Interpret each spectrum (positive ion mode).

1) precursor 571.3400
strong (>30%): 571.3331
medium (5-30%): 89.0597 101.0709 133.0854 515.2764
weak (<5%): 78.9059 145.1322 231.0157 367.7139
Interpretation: Precursor loses C4H8 to 515.2764. Low-mass fragments fit 101.0709 C4H9N2O+, 89.0597 C4H9O2+. Commonly read as 89.0597 (polyethylene glycol unit), though other structures fit. tR 13.7 min.

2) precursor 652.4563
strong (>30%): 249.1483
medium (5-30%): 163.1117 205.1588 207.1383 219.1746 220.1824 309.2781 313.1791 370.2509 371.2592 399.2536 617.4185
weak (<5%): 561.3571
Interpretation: Formula candidates: C40H62NO6+ (score 0.22, explains 86%). Precursor loses H2O + NH3 to 617.4185. tR 14.0 min.

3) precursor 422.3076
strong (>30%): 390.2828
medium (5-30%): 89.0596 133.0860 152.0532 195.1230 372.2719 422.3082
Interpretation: Peaks explained: 390.2828 C24H40NOS+, 372.2719 C24H38NS+, 152.0532 C8H10NS+. Tentative composition C25H44NO2S+. Estimated probability 0.57. tR 13.6 min.

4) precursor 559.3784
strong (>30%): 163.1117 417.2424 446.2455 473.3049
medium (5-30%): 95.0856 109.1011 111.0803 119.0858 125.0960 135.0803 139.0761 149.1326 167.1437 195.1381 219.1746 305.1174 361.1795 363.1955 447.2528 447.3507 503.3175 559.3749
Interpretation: Tentative composition C37H51O4+. Estimated probability 0.51. tR 14.1 min.

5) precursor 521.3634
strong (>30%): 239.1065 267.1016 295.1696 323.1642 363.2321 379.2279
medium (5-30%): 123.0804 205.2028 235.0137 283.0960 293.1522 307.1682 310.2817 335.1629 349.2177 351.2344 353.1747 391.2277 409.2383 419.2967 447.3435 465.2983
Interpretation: Tentative composition C34H49O4+. Estimated probability 0.51. tR 14.0 min.

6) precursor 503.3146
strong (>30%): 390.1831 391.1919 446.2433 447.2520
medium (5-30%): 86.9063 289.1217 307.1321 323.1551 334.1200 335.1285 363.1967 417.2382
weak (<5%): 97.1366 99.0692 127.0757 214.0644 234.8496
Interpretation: Formula candidates: C33H43O4+ (score 0.50, explains 78%); C25H47N2O6S+ (score 0.11, explains 81%). Precursor loses C4H8 to 447.2520. tR 13.9 min.

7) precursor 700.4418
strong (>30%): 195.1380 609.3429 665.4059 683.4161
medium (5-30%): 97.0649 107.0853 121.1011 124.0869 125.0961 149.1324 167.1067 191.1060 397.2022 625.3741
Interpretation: Precursor loses NH3 to 683.4161, H2O + NH3 to 665.4059. Low-mass fragments fit 149.1324 C11H17+, 121.1011 C9H13+, 107.0853 C8H11+. tR 14.1 min.

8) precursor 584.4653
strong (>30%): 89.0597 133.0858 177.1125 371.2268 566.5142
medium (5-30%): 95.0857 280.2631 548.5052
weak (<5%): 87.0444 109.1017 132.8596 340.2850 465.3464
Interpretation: Low-mass fragments fit 95.0857 C7H11+, 89.0597 C4H9O2+. Commonly read as 89.0597 (polyethylene glycol unit), though other structures fit. tR 13.6 min.

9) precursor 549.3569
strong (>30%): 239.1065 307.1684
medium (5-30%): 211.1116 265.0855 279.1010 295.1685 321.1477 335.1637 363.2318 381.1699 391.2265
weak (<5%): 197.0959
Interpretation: Fragments: 307.1684 C21H23O2+, 239.1065 C16H15O2+. C35H49O5+; most likely C35H48O5 as [M+H]+. No structure assigned. Estimated probability 0.81. tR 13.9 min.

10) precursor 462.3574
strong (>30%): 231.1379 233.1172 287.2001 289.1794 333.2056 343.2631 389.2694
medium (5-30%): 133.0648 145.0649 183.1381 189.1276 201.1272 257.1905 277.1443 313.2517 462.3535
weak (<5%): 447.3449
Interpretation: C28H48NO4+; most likely C28H44O4 as [M+NH4]+. No structure assigned. Estimated probability 0.83. tR 13.8 min.

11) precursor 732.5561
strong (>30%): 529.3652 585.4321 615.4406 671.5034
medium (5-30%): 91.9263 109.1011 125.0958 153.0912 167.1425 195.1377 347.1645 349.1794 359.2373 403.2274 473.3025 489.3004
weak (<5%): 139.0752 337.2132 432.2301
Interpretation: Formula candidates: C47H74NO5+ (score 0.14, explains 94%). Low-mass fragments fit 109.1011 C8H13+. tR 14.2 min.

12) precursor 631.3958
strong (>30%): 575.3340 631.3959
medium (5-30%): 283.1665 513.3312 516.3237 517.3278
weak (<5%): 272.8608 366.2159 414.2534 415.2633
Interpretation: Formula candidates: C33H60O9P+ (score 0.16, explains 94%). Precursor loses C4H8 to 575.3340. tR 13.9 min.

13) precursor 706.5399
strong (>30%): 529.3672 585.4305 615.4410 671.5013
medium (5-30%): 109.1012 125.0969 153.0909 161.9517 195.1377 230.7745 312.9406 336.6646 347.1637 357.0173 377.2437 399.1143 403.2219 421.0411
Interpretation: Tentative composition C45H72NO5+. Much of the strong signal is not assigned to this ion. tR 13.8 min.

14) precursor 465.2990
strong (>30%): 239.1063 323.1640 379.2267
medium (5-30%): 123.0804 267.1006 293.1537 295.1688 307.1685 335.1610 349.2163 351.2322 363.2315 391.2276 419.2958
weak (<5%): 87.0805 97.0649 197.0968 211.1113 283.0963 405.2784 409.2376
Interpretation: Tentative composition C30H41O4+. Estimated probability 0.65. tR 14.0 min.

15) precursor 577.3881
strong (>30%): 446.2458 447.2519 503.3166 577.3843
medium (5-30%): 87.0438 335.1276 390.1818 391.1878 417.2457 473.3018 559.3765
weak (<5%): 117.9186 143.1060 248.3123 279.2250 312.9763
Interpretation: Precursor loses H2O to 559.3765. Low-mass fragments fit 87.0438 C4H7O2+. tR 13.9 min.

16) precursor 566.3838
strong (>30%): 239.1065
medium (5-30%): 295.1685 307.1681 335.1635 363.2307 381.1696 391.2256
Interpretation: Tentative composition C35H52NO5+. This ion alone may not settle the call. Estimated probability 0.78. tR 13.9 min.

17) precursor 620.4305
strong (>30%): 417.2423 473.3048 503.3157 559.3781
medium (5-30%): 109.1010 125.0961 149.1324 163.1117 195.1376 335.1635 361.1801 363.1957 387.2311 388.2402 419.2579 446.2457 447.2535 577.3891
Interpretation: C39H58NO5+; most likely C39H54O5 as [M+NH4]+. No structure assigned. Estimated probability 0.74. tR 14.1 min.

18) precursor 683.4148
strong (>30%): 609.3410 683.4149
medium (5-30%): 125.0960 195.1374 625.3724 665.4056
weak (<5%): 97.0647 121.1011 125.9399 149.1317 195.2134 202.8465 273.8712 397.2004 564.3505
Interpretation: Formula candidates: C40H59O9+ (score 0.73, explains 79%); C33H64O12P+ (score 0.20, explains 84%). The first would be C40H58O9 as [M+H]+. Assuming C40H59O9+: main product ions: 665.4056 C40H57O8+, 609.3410 C36H49O8+, 195.1374 C12H19O2+. Precursor loses H2O to 665.4056. tR 14.1 min.

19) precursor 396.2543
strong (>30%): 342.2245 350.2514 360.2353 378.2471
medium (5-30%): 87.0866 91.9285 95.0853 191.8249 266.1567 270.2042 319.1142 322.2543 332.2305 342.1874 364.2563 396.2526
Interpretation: Formula candidates: C22H38NO3S+ (score 0.21, explains 63%). Precursor loses 3 H2O to 342.2245. Low-mass fragments fit 95.0853 C7H11+. tR 14.0 min.

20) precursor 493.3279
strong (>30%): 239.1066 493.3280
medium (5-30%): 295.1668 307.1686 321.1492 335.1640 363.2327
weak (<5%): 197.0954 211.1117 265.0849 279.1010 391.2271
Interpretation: C30H46NaO4+; most likely C30H46O4 as [M+Na]+. No structure assigned. This ion alone may not settle the call. Estimated probability 0.87. tR 13.9 min.

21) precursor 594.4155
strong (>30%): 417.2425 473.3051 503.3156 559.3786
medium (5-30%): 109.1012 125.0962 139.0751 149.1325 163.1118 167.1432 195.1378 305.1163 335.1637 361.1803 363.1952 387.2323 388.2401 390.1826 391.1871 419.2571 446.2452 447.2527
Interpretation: Precursor loses H2O + NH3 to 559.3786. Low-mass fragments fit 149.1325 C11H17+, 109.1012 C8H13+. tR 14.1 min.

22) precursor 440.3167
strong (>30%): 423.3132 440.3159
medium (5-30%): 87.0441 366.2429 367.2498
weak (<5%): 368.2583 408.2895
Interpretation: C28H42NO3+; most likely C28H41NO3 as [M+H]+. No structure assigned. Estimated probability 0.71. tR 14.1 min.
